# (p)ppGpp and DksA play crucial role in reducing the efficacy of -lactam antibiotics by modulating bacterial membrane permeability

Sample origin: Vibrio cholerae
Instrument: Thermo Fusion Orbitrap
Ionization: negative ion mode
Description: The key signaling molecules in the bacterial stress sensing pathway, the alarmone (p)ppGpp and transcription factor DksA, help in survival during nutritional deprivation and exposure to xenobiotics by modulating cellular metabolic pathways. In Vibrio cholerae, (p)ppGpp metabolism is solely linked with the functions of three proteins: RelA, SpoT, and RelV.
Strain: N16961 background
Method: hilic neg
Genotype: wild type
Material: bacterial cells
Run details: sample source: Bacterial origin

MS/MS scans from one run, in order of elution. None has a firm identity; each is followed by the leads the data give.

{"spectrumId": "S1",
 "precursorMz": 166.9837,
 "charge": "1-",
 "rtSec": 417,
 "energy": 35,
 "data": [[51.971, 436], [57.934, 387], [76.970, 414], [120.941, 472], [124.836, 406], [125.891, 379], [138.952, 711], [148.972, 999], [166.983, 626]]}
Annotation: Likely inorganic or metal-containing ion. (p = 0.80)

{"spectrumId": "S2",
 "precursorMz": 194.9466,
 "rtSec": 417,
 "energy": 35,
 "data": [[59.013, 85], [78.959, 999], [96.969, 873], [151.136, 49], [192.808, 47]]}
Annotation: Reads as salt cluster ion (C2H5O6PK-). (p = 0.93)

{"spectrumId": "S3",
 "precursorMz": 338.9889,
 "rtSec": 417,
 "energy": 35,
 "data": [[75.043, 87], [78.959, 367, "O3P-"], [90.000, 78], [96.969, 999, "H2O4P-"], [141.016, 91], [144.970, 102, "C4H2O4P-"], [158.924, 111], [194.809, 99], [229.848, 95], [244.803, 91], [278.789, 94]]}
Annotation: Ion C6H13O12P2-, likely [M-H]- of C6H14O12P2; structure open. A better scan would help confirm this. (p = 0.89).
Possible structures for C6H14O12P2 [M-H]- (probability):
  Fructose 2,6-bisphosphate, O=P(O)(O)OCC1OC(CO)(OP(=O)(O)O)C(O)C1O 0.30
  Fosfructose, O=P(O)(O)OCC1OC(O)(COP(=O)(O)O)C(O)C1O 0.13
  Glucose-1,6-diphosphate, O=P(O)(O)OCC1OC(OP(=O)(O)O)C(O)C(O)C1O 0.08
  1,6-di-O-phosphono-fructose, O=C(COP(=O)(O)O)C(O)C(O)C(O)COP(=O)(O)O 0.06
  something else 0.43

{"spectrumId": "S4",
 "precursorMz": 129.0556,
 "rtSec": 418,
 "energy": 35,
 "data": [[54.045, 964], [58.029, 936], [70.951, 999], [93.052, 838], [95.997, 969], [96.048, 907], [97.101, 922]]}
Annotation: Composition C6H9O3-; not identified further. A better scan would help confirm this. Much of the strong signal is not assigned to this ion.

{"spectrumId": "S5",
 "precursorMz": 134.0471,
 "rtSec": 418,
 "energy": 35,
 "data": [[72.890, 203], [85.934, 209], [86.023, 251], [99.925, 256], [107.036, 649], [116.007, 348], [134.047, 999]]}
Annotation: Composition C5H4N5-; not identified further.

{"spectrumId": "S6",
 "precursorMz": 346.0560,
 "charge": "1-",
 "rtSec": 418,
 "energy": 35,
 "data": [[56.959, 90], [57.920, 96], [57.950, 92], [59.087, 89], [78.959, 999, "O3P- metaphosphate"], [96.969, 400, "H2O4P- dihydrogen phosphate"], [99.098, 98], [134.047, 122, "C5H4N5- deprotonated adenine"], [150.001, 131], [156.911, 98], [346.056, 221, "C10H13N5O7P- (precursor)"]]}
Annotation: [M-H]- of C10H14N5O7P, probably adenosine 5'-monophosphate, Nc1ncnc2c1ncn2C1OC(COP(=O)(O)O)C(O)C1O. (p = 0.82).
Possible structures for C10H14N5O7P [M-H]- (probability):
  adenosine 5'-monophosphate, Nc1ncnc2c1ncn2C1OC(COP(=O)(O)O)C(O)C1O 0.82
  something else 0.18

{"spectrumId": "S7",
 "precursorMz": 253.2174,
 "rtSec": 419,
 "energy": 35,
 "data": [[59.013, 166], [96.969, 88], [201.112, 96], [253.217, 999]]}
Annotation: Tentative composition C16H29O2-.

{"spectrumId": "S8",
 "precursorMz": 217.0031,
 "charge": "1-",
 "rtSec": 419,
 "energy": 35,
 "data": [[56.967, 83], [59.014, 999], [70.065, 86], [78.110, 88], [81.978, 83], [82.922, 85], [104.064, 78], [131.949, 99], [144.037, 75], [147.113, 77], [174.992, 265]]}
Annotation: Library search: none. Tentative formulas, best first: C4H11O6P2- (37% of fragment height). Neutral losses: C2H2O to 174.992.
